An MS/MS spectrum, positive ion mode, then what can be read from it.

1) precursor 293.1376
135.0420 | 25 [C8H7O2+]; 131.0477 | 25 [C9H7O+]; 129.0693 | 46 [C10H9+]; 128.0621 | 46; 121.0653 | 21 [C8H9O+]; 116.0601 | 25; 115.0533 | 55 [C9H7+]; 105.0693 | 50 [C8H9+]; 94.0397 | 23; 91.0536 | 62 [C7H7+]; 79.0536 | 34 [C6H7+]; 78.0467 | 22; 77.0378 | 100 [C6H5+]; 71.0515 | 41; 65.0375 | 48 [C5H5+]; 53.0397 | 47 [C4H5+]; 52.0284 | 24; 51.0206 | 28
Annotation: Likely formula C16H20O5 ([M+H]+, ion C16H21O5+). A better scan would help confirm this. tR 1.6 min.

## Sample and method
Sample origin: Antarctic bacteria
MS platform: Agilent QTOF
Medium: ES
Treatment: lipopolysaccharide (LPS)
Data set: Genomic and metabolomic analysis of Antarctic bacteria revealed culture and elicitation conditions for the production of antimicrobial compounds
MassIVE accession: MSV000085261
